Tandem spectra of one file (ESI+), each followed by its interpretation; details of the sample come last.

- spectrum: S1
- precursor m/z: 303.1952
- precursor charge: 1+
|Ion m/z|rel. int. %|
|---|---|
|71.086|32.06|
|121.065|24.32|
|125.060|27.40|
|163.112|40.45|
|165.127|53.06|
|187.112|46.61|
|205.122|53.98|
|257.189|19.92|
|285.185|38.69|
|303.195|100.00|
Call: Neutral losses: H2O to 285.185, CH2O2 to 257.189. Fragments with one fitting formula: 165.127 C11H17O+, 163.112 C11H15O+, 125.060 C7H9O2+, 121.065 C8H9O+, 71.086 C5H11+. RT = 5.7 min

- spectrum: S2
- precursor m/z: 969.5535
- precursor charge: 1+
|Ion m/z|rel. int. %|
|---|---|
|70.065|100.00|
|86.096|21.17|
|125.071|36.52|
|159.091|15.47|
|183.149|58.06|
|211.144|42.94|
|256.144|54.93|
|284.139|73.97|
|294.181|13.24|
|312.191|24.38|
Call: Fragments with one fitting formula: 159.091 C10H11N2+, 125.071 C6H9N2O+, 86.096 C5H12N+, 70.065 C4H8N+. RT = 5.8 min

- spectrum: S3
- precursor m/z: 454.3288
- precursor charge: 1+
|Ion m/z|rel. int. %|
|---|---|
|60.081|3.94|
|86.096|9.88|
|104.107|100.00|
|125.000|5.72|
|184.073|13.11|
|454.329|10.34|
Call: Likely the lipid LPC O-14:0 (C22H48NO6P, [M+H]+). Confidence 0.81. RT = 5.9 min.
Assigned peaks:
- 454.329 C22H49NO6P+ (precursor)
- 184.073 C5H15NO4P+
- 125.000 C2H6O4P+
- 104.107 C5H14NO+
- 86.096 C5H12N+

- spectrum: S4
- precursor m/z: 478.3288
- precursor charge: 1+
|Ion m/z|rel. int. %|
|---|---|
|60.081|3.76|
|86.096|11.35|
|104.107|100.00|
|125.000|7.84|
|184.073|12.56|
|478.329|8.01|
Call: Likely the lipid LPC O-16:2 (C24H48NO6P, [M+H]+). Confidence 0.80. RT = 5.9 min.
Assigned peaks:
- 478.329 C24H49NO6P+ (precursor)
- 184.073 C5H15NO4P+
- 125.000 C2H6O4P+
- 104.107 C5H14NO+
- 86.096 C5H12N+

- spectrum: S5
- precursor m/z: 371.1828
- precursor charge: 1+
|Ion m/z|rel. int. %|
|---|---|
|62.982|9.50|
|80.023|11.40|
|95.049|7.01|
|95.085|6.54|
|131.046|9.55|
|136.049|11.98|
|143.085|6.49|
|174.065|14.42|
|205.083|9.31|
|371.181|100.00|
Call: Best ion formula, uncertain: C20H28NaO5+. Confidence 0.83. RT = 5.9 min.
Assigned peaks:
- 371.181 C20H28NaO5+ (precursor)
- 205.083 C10H14NaO3+
- 174.065 C9H11NaO2+•
- 143.085 C11H11+
- 131.046 C7H8NaO+
- 95.085 C7H11+
- 95.049 C6H7O+

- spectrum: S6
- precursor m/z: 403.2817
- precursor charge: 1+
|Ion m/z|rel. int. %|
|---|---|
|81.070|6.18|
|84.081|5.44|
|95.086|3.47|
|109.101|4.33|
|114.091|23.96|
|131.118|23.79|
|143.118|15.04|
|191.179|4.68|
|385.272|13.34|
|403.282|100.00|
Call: Neutral losses: H2O to 385.272. Fragments with one fitting formula: 143.118 C7H15N2O+, 131.118 C6H15N2O+, 114.091 C6H12NO+, 109.101 C8H13+, 95.086 C7H11+, 84.081 C5H10N+, 81.070 C6H9+. Candidate ion formulas, none certain: C21H35N6O2+, score 0.09. RT = 5.9 min

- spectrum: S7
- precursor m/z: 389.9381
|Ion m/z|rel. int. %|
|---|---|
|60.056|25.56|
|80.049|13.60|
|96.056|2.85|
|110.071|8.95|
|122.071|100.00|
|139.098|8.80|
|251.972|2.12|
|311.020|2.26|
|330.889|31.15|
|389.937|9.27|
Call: Fragments with one fitting formula: 139.098 C6H11N4+, 122.071 C6H8N3+, 110.071 C5H8N3+, 80.049 C5H6N+. RT = 6.0 min

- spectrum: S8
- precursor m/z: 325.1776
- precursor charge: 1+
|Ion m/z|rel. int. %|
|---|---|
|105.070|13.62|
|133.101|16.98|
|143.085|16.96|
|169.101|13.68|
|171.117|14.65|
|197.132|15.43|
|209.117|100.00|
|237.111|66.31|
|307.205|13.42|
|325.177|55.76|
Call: Likely formula C19H26O3 ([M+Na]+, ion C19H26NaO3+). Another ion of the same compound would help confirm this. Confidence 0.78. RT = 6.0 min.
Assigned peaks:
- 325.177 C19H26NaO3+ (precursor)
- 209.117 C12H17O3+
- 197.132 C15H17+
- 171.117 C13H15+
- 169.101 C13H13+
- 143.085 C11H11+
- 133.101 C10H13+
- 105.070 C8H9+

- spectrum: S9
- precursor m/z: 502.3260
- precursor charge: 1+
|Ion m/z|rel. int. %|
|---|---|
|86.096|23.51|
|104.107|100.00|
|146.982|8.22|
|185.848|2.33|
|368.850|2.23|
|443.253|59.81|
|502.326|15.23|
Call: Likely formula C24H50NO6P ([M+Na]+, ion C24H50NNaO6P+). Confidence 1.00. RT = 6.0 min.
Assigned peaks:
- 502.326 C24H50NNaO6P+ (precursor)
- 443.253 C21H41NaO6P+ loss of C3H9N
- 146.982 C2H5NaO4P+
- 104.107 C5H14NO+
- 86.096 C5H12N+

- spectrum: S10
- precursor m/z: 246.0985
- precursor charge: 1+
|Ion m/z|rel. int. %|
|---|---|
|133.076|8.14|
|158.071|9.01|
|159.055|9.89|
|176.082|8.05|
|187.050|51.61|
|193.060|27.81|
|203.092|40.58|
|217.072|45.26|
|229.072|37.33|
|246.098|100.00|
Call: Tentatively N=C1NC(=O)C(=C2CCNC(=O)c3[nH]ccc32)N1 or a related isomer (C11H11N5O2, [M+H]+). Confidence 0.51. RT = 6.0 min.
Ranked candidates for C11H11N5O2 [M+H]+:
- 0.36 N=C1NC(=O)C(=C2CCNC(=O)c3[nH]ccc32)N1
- 0.06 NC1=NC(=C2CNC(=O)c3[nH]ccc3C2)C(=O)N1
- 0.58 not listed
Assigned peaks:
- 246.098 C11H12N5O2+ (precursor)
- 229.072 C11H9N4O2+ loss of NH3
- 217.072 C10H9N4O2+ loss of CH3N
- 203.092 C10H11N4O+ loss of HNCO
- 187.050 C10H7N2O2+ loss of CH5N3
- 176.082 C9H10N3O+ loss of C2H2N2O
- 159.055 C9H7N2O+ loss of C2H5N3O
- 158.071 C9H8N3+ loss of C2H4N2O2
- 133.076 C8H9N2+

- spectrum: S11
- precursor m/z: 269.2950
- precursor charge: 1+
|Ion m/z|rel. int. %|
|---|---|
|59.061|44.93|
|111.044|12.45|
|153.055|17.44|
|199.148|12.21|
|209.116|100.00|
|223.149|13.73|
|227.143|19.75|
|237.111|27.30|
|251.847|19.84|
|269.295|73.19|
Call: Best ion formula, uncertain: C17H37N2+. Another ion of the same compound would help confirm this. RT = 6.0 min

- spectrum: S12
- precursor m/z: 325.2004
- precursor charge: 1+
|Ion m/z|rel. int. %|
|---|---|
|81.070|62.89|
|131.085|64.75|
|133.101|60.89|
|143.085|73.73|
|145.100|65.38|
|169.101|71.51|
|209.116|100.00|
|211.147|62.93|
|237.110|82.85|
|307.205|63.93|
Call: Best ion formula, uncertain: C18H29O5+. Confidence 0.81. RT = 6.1 min.
Ranked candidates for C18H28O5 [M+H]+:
- 0.19 CC1C=CC2=CCCC(O)C2C1CCC(O)CC(O)CC(=O)O
- 0.81 not listed
Assigned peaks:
- 211.147 C16H19+
- 209.116 C12H17O3+
- 169.101 C13H13+
- 145.100 C11H13+
- 143.085 C11H11+
- 133.101 C10H13+
- 131.085 C10H11+
- 81.070 C6H9+

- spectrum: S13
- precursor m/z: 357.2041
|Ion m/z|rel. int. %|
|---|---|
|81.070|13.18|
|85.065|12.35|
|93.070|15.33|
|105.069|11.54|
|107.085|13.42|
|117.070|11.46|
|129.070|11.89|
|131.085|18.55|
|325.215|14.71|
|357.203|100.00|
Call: Best ion formula, uncertain: C20H30NaO4+. Confidence 0.67. RT = 6.1 min.
Assigned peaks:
- 357.203 C20H30NaO4+ (precursor)
- 131.085 C10H11+
- 129.070 C10H9+
- 117.070 C9H9+
- 107.085 C8H11+
- 105.069 C8H9+
- 93.070 C7H9+
- 85.065 C5H9O+
- 81.070 C6H9+

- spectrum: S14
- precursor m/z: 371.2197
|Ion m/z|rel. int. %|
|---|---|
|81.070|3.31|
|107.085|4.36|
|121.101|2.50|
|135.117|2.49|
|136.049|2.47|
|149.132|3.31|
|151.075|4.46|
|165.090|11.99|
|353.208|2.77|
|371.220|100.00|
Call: Likely formula C21H32O4 ([M+Na]+, ion C21H32NaO4+). Another ion of the same compound would help confirm this. Confidence 0.72. RT = 6.1 min.
Assigned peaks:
- 371.220 C21H32NaO4+ (precursor)
- 353.208 C21H30NaO3+ loss of H2O
- 165.090 C10H13O2+
- 151.075 C9H11O2+
- 149.132 C11H17+
- 135.117 C10H15+
- 121.101 C9H13+
- 107.085 C8H11+
- 81.070 C6H9+

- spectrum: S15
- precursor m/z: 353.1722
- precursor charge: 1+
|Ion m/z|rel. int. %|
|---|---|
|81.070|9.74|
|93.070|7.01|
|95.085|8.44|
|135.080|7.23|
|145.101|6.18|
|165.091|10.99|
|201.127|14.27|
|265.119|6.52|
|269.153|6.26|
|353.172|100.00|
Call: Best ion formula, uncertain: C20H26NaO4+. Confidence 0.79. RT = 6.1 min.
Assigned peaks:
- 353.172 C20H26NaO4+ (precursor)
- 269.153 C18H21O2+ loss of C2H5NaO2
- 265.119 C16H18NaO2+ loss of C4H8O2
- 201.127 C14H17O+
- 165.091 C10H13O2+
- 145.101 C11H13+
- 135.080 C9H11O+
- 95.085 C7H11+
- 93.070 C7H9+
- 81.070 C6H9+

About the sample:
Source given for the study: environmental samples
MS platform: Q Exactive
Method: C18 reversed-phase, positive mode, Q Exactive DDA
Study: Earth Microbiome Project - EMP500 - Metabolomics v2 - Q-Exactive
